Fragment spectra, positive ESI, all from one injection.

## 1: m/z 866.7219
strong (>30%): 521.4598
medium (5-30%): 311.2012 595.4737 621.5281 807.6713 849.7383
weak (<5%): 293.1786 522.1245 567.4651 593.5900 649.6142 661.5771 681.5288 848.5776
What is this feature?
The ion is C55H96NO6+. Class: Glycerolipids. A better scan would help confirm this. Retention 63.7 min.
Annotated peaks: 311.2012: C21H27O2+ | 521.4598: C36H59NO+• | 595.4737: C39H63O4+ | 807.6713: C52H89NO5+•

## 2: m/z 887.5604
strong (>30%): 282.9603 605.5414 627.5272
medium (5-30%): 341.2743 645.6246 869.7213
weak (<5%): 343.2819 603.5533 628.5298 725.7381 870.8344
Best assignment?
Probably PI 38:4, C47H83O13P, as [M+H]+. Retention 63.2 min.

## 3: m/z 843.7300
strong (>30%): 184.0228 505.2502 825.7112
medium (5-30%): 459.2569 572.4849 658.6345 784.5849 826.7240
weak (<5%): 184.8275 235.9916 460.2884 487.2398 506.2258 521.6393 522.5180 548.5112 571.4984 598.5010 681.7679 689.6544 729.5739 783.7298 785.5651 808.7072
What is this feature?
Ion formula probably C49H100N2O6P+. A better scan would help confirm this. Retention 63.8 min.

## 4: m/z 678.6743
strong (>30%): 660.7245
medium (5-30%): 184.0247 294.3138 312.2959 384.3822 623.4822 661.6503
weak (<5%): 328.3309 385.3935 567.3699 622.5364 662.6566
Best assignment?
Ion formula probably C44H88NO3+. Retention 63.1 min.

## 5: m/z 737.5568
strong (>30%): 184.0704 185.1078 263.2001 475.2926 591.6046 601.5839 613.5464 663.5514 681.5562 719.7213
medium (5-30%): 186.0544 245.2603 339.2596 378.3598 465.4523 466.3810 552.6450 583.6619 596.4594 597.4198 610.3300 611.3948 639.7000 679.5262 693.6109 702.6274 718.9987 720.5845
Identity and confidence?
Ion formula probably C42H78N2O6P+. A better scan would help confirm this. Retention 63.2 min.

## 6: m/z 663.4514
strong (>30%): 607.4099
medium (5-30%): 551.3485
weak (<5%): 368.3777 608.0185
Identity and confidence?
Ion formula probably C42H64O4P+. A better scan would help confirm this. Retention 63.9 min.

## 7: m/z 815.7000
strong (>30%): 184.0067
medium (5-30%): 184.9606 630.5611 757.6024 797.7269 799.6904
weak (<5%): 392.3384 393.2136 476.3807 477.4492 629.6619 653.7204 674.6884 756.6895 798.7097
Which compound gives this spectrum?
Ion formula probably C47H96N2O6P+. A better scan would help confirm this. Retention 63.4 min.

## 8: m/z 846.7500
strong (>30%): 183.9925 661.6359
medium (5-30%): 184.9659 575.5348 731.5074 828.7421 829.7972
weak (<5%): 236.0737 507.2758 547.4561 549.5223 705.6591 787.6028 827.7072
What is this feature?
Ion formula probably C53H100NO6+. A better scan would help confirm this. Much of the strong signal is not assigned to this ion. Retention 63.3 min.

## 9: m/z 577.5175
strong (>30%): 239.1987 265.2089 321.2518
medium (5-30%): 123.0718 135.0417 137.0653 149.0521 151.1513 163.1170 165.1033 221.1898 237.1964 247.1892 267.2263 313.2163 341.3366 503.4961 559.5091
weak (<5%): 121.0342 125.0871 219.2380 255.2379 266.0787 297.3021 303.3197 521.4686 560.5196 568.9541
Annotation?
Ion formula probably C37H69O4+. A better scan would help confirm this. Retention 63.0 min.

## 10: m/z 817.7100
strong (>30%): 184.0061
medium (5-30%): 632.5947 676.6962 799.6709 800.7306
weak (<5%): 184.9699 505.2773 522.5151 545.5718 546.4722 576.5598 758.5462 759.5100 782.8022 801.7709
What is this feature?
Ion formula probably C47H98N2O6P+. A better scan would help confirm this. Retention 63.4 min.

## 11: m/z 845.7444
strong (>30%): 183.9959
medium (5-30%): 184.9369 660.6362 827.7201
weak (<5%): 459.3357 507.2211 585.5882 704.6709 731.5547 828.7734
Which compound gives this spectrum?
Ion formula probably C49H102N2O6P+. A better scan would help confirm this. Retention 63.4 min.

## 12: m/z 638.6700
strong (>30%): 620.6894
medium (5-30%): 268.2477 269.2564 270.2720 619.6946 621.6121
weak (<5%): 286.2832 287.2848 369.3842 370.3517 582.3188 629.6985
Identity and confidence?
Reads as inorganic or metal-containing ion. A better scan would help confirm this. Retention 63.0 min.

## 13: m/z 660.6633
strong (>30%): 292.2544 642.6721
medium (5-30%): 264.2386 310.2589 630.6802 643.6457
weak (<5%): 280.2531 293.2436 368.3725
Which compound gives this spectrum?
The ion is C44H86NO2+. A better scan would help confirm this. Much of the strong signal is not assigned to this ion. Retention 63.0 min.

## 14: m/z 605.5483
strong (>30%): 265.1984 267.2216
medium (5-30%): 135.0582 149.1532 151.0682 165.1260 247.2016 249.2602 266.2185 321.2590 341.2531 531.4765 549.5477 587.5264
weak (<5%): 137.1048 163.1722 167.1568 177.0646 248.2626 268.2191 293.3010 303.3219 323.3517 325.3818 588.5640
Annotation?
The ion is C39H73O4+. A better scan would help confirm this. Retention 63.4 min.

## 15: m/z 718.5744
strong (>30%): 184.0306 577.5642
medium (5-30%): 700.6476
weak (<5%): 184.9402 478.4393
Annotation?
Ion formula probably C40H81NO7P+. A better scan would help confirm this. Retention 63.3 min.
Annotated peaks: 478.4393: C27H61NO3P+

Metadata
Species: Homo sapiens
Instrument: LTQ Orbitrap Velos
Preparation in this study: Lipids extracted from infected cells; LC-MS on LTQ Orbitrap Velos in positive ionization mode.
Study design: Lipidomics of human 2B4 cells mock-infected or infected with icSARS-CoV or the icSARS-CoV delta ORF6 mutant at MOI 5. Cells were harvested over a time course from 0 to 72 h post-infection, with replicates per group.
Sample metadata: treatment: icSARS-CoV delta ORF6 mutant infection; material: cells; method: lipidomics, positive ionization, LTQ Orbitrap Velos; dose: MOI 5; time: 36 h post-infection; strain: 2B4
Study: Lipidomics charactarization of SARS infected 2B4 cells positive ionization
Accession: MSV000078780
